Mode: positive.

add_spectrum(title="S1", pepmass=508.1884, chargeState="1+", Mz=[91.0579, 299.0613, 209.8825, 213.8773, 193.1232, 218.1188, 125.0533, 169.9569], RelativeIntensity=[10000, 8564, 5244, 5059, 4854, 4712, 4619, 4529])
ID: Reads as siloxane background ion. This scan alone may not settle the call. (p = 0.93). RT 1.9 min.

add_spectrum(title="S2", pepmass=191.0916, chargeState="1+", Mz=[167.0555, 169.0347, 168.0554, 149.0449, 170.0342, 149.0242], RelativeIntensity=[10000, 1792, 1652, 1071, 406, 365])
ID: Reads as siloxane background ion. (p = 0.95). RT 1.9 min.

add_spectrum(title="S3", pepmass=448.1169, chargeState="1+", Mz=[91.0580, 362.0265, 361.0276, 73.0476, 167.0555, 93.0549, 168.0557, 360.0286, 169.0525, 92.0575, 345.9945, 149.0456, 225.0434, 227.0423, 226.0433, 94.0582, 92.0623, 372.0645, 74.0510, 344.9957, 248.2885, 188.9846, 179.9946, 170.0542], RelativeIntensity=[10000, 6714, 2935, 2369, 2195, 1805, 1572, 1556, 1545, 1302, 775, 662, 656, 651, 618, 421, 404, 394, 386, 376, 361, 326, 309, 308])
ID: Reads as metal adduct ion. (p = 0.54). RT 1.9 min.

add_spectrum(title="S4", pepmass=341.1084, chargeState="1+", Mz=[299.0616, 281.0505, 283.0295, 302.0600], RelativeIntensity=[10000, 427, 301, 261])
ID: Reads as siloxane background ion. (p = 0.95). RT 1.9 min.

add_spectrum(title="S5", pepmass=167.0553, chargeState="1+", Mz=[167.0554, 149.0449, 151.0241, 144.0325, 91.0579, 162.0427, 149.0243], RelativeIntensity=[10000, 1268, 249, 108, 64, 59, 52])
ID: Reads as siloxane background ion. (p = 0.95). RT 1.9 min.

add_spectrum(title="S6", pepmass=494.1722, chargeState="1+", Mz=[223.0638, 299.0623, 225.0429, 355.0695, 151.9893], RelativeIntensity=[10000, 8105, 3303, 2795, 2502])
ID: Reads as siloxane background ion. (p = 0.95). RT 1.9 min.

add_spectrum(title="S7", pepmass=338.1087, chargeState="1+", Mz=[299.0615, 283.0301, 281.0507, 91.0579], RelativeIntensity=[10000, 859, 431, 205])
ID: Reads as siloxane background ion. (p = 0.95). RT 1.9 min.

add_spectrum(title="S8", pepmass=394.2223, chargeState="1+", Mz=[209.1172, 135.0804, 234.7320, 271.8429, 92.9281, 184.1345], RelativeIntensity=[10000, 1940, 1044, 1039, 895, 793], ann=["C12H17O3+ (piece *C(C)(C)c1ccc(OCC(O)CO)cc1)", "C9H11O+", "", "", "", "C10H18NO2+"])
ID: Likely Bisphenol A bis(2,3-dihydroxypropyl) ether, CC(C)(c1ccc(OCC(O)CO)cc1)c1ccc(OCC(O)CO)cc1 (C21H28O6, [M+NH4]+). (p = 0.85). RT 1.9 min.
Structure candidates for C21H28O6 [M+NH4]+, most likely first: Bisphenol A bis(2,3-dihydroxypropyl) ether, CC(C)(c1ccc(OCC(O)CO)cc1)c1ccc(OCC(O)CO)cc1 85%; something else 15%

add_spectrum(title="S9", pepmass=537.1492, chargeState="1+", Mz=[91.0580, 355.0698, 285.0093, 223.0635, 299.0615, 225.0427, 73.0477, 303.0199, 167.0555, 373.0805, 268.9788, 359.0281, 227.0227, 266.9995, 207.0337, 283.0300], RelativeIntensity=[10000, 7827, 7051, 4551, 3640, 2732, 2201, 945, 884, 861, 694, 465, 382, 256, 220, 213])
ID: Reads as siloxane background ion. (p = 0.95). RT 1.9 min.

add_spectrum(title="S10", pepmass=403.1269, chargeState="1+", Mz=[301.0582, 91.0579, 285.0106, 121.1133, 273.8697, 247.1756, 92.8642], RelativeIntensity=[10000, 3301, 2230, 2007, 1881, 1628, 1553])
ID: Tentative composition C21H20N2NaO5+. This scan alone may not settle the call. Much of the strong signal is not assigned to this ion. RT 1.9 min.

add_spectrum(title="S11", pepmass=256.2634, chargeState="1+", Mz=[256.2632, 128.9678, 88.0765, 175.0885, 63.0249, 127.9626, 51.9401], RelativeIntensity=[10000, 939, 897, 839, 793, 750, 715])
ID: Tentative composition C16H34NO+. RT 1.9 min.

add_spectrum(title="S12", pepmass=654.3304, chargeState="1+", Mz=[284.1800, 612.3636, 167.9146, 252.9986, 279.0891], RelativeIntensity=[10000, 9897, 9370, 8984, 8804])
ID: Tentative composition C33H54NO8P2+. This scan alone may not settle the call. RT 2.0 min.

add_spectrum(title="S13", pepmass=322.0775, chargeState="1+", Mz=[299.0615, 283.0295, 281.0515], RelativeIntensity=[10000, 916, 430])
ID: Reads as siloxane background ion. (p = 0.95). RT 2.0 min.

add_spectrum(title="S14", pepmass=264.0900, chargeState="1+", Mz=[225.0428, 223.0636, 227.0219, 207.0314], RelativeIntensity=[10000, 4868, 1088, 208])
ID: Reads as siloxane background ion. (p = 0.95). RT 2.0 min.

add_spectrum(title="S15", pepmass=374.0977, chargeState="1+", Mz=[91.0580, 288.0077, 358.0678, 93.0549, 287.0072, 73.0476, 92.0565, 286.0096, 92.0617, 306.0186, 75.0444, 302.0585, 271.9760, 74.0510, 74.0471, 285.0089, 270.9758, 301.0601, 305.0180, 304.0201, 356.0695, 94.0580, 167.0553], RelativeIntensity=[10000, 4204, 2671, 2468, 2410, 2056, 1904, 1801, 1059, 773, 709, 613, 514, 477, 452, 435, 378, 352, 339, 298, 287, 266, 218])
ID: No formula scored well. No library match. RT 2.0 min.

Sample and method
Organism or sample type: Homo sapiens
MS platform: Thermo Scientific Q Exactive Orbitrap
Sample metadata: time: 1 month after transplantation; material: cerebrospinal fluid; clinical group: secondary progressive multiple sclerosis; treatment: intracerebroventricular transplantation of allogeneic neural stem cells; method: lipidomics positive mode; time group: FU1
Data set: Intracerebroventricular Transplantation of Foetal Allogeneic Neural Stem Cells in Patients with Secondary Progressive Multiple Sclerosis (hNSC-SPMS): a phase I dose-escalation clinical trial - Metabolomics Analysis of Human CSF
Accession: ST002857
